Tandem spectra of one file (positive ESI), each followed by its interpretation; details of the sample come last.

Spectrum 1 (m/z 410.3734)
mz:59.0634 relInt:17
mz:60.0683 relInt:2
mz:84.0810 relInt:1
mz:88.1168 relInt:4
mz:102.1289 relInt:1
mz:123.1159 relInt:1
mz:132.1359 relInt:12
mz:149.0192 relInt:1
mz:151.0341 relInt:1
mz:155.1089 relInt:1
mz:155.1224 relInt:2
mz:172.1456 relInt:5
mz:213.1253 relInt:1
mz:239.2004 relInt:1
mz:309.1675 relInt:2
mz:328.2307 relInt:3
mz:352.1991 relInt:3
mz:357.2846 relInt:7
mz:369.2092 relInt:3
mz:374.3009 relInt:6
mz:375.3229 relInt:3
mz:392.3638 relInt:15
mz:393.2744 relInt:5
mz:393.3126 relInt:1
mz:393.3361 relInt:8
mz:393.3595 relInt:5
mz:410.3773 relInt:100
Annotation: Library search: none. No confident formula. Neutral losses: H2O to 392.3638. By mass alone: 123.1159 C9H15+, 84.0810 C5H10N+. It comes off at 2.4 min.

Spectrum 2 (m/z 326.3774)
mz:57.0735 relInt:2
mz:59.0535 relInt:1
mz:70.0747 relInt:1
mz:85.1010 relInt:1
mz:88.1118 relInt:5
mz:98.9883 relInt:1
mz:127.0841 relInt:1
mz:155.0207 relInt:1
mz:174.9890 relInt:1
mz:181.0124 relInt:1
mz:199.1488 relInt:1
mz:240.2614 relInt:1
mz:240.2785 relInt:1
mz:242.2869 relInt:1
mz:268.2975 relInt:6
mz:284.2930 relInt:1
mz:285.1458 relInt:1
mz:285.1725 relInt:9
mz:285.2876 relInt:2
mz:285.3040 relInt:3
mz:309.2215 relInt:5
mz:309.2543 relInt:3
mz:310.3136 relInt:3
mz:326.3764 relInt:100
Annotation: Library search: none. No confident formula. By mass alone: 88.1118 C5H14N+, 85.1010 C6H13+. It comes off at 3.6 min.

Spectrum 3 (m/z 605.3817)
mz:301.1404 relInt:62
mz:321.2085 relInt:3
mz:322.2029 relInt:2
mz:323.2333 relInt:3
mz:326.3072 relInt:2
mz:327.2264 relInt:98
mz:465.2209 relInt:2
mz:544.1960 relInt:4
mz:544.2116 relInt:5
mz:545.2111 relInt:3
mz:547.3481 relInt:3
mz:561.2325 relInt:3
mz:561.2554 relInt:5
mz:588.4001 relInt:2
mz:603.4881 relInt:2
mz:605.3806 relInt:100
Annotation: Best ion formula, uncertain: C31H58O9P+. Another ion of the same compound would help confirm this. It comes off at 2.5 min.

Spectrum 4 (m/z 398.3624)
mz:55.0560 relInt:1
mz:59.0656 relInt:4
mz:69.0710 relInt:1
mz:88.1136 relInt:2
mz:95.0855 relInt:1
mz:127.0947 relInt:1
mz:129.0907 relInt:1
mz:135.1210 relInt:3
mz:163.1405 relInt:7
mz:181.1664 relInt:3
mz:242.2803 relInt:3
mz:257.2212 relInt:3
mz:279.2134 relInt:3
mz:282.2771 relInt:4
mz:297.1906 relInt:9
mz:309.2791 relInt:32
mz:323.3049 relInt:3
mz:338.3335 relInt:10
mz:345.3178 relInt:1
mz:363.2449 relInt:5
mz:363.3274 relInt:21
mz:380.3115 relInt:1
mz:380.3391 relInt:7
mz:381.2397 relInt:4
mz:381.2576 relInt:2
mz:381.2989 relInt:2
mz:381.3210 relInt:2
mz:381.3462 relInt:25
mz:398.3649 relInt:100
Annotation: Best ion formula, uncertain: C24H48NO3+. It comes off at 2.3 min.

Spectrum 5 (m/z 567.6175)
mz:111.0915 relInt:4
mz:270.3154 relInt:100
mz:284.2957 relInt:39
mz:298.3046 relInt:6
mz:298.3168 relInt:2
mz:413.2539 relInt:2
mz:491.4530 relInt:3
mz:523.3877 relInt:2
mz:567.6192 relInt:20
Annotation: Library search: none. Tentative formulas, best first: C37H79N2O+, score 0.46. It comes off at 3.6 min.

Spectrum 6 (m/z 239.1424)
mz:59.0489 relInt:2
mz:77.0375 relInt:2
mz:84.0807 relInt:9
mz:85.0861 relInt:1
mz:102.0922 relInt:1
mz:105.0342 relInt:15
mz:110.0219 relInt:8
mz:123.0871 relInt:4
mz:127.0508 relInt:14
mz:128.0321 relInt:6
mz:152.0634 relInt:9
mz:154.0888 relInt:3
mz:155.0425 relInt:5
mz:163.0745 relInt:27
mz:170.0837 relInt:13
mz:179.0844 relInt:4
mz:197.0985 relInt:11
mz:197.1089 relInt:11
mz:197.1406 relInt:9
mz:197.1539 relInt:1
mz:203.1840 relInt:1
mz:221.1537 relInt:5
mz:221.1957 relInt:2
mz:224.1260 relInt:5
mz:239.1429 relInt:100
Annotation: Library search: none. No confident formula. By mass alone: 59.0489 C3H7O+. It comes off at 2.5 min.

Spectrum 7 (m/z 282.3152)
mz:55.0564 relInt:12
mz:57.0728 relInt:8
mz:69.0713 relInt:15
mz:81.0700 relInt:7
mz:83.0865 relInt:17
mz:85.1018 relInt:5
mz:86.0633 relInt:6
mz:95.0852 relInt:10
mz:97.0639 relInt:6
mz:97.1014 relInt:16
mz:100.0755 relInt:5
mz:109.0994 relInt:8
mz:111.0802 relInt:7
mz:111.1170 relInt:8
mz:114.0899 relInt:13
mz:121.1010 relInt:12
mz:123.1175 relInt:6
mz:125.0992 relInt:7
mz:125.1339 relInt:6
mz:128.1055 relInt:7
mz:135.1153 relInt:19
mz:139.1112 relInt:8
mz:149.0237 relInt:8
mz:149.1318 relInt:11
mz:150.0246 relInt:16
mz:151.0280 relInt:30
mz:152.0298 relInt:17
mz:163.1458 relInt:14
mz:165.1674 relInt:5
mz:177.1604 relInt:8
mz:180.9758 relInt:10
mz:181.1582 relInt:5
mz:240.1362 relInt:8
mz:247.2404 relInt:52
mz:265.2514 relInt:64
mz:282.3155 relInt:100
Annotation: Best ion formula, uncertain: C19H40N+. Another ion of the same compound would help confirm this. It comes off at 2.7 min.

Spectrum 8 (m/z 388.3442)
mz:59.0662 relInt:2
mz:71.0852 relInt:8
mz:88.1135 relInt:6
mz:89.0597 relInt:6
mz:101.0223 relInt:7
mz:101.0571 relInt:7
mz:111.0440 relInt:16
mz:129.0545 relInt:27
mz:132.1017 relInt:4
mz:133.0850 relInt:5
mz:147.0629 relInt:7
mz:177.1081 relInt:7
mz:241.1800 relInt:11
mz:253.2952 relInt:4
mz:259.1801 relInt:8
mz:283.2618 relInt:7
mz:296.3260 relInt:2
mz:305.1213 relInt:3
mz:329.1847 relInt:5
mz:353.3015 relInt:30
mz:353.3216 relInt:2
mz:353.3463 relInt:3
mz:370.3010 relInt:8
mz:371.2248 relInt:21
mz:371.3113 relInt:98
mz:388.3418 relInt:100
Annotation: Ion C22H46NO4+, likely [M+NH4]+ of C22H42O4; structure open. It comes off at 2.9 min.

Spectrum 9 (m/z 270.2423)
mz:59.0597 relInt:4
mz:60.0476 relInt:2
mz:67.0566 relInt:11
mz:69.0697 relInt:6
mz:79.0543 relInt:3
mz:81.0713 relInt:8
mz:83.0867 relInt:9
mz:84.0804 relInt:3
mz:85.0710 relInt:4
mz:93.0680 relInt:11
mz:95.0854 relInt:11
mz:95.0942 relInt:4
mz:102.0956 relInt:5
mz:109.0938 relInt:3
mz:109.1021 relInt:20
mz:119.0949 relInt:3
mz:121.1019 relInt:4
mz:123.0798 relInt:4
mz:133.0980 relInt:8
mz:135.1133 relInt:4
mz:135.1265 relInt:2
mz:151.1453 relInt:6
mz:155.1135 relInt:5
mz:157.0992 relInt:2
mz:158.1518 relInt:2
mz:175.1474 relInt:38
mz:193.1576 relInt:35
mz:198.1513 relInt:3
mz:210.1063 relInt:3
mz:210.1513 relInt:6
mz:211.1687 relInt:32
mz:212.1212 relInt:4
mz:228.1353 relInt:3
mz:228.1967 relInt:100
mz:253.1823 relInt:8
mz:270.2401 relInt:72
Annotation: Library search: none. Tentative formulas, best first: C16H32NO2+, score 0.72. The first would be C16H31NO2 as [M+H]+. Under C16H32NO2+: fragment formulas: 228.1967 C13H26NO2+, 211.1687 C13H23O2+, 193.1576 C13H21O+, 175.1474 C13H19+, 123.0798 C8H11O+, 121.1019 C9H13+, 95.0854 C7H11+, 69.0697 C5H9+. Neutral losses: C3H9N to 211.1687. It comes off at 3.0 min.

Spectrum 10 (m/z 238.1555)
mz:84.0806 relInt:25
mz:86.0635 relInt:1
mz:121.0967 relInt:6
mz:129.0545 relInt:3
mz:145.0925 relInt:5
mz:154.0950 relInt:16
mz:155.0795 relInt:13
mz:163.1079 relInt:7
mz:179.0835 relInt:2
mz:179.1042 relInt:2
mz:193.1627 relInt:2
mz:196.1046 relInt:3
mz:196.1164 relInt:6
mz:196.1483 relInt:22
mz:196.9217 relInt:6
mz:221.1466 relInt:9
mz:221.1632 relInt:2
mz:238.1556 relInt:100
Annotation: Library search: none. No confident formula. By mass alone: 84.0806 C5H10N+. It comes off at 2.8 min.

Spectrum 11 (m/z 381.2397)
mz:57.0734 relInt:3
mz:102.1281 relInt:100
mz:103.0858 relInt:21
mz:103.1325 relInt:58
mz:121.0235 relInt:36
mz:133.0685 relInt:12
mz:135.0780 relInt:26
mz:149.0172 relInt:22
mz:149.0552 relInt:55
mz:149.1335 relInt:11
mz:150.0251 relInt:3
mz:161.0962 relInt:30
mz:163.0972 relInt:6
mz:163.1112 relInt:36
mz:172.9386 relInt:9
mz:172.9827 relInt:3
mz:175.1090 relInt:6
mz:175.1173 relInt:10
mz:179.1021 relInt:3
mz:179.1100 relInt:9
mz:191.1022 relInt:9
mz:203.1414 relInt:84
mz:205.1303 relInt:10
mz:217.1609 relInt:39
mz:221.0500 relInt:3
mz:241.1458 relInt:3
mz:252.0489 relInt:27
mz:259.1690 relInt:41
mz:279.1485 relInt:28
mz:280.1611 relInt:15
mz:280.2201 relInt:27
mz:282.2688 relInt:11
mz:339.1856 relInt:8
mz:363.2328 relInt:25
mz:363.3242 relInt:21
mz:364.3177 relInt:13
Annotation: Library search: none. No confident formula. By mass alone: 103.0858 C4H11N2O+, 102.1281 C6H16N+. It comes off at 2.3 min.

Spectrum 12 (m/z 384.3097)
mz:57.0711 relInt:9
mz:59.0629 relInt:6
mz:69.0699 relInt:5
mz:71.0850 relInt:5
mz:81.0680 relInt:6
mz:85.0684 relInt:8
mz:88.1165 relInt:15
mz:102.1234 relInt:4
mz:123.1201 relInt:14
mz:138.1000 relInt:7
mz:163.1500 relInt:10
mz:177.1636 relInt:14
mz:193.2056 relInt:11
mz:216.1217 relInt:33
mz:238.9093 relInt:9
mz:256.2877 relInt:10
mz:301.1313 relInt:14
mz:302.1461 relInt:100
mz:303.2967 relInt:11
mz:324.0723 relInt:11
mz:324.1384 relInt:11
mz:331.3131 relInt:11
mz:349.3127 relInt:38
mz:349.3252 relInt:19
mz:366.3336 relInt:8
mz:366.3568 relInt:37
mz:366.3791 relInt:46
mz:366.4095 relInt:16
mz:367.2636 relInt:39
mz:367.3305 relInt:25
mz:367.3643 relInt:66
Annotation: Best ion formula, uncertain: C22H42NO4+. A better scan would help confirm this. It comes off at 3.1 min.

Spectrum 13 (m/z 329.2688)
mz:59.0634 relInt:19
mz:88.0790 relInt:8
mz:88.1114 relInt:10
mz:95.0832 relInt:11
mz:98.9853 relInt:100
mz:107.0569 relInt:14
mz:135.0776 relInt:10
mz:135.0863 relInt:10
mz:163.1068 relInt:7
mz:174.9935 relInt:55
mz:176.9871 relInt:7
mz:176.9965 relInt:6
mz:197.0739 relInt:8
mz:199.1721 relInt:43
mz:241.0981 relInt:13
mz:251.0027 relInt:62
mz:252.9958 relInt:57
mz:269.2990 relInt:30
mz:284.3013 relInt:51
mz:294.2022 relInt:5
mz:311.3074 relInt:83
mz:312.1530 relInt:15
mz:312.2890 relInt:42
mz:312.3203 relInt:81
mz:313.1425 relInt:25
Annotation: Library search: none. No confident formula. By mass alone: 88.1114 C5H14N+. It comes off at 3.0 min.

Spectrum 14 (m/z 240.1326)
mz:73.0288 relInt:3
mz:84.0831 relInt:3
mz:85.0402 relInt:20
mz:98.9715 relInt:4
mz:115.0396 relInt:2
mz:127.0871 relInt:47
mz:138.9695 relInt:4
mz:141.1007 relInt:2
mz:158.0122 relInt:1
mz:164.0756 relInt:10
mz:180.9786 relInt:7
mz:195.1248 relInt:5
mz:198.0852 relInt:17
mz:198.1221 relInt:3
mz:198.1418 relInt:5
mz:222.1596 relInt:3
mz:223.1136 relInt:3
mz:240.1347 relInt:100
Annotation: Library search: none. No confident formula. Neutral losses: C3H6 to 198.0852. By mass alone: 127.0871 C6H11N2O+, 85.0402 C3H5N2O+, 73.0288 C3H5O2+. It comes off at 2.9 min.

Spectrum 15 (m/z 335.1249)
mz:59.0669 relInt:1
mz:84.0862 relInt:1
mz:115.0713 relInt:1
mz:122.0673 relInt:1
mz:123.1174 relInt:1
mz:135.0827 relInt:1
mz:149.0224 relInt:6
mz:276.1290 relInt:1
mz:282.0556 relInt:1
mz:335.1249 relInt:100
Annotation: Best ion formula, uncertain: C19H20NaO4+. A better scan would help confirm this. It comes off at 2.2 min.
Peaks:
  335.1249: C19H20NaO4+ (precursor)
  149.0224: C8H5O3+
  123.1174: C9H15+

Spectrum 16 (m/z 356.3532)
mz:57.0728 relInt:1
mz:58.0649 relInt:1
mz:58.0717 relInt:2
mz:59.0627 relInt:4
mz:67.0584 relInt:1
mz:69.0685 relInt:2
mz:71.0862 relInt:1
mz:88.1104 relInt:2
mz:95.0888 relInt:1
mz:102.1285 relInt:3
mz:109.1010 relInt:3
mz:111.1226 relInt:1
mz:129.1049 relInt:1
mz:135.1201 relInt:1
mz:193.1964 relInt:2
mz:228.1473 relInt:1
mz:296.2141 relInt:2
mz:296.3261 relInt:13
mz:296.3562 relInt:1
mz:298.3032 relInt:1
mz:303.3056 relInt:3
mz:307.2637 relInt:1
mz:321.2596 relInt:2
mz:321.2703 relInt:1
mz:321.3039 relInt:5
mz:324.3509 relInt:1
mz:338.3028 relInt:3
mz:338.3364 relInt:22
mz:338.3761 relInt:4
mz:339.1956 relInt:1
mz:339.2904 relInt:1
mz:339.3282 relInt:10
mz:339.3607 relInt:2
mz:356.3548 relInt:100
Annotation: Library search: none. No confident formula. By mass alone: 109.1010 C8H13+, 71.0862 C5H11+. It comes off at 2.4 min.

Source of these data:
Organism or sample type: Mus musculus
Study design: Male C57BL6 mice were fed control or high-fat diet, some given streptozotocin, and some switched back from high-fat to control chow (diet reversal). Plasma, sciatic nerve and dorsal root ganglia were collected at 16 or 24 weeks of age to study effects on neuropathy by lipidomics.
Material: dorsal root ganglia
Treatment: high-fat diet
Strain: C57BL/6
Time: 24 weeks of age
Dataset: Metabolomics Workbench ST000676 - GNPS - Effect of high fat diet and streptozotocin treatment on neuropathy
Tags: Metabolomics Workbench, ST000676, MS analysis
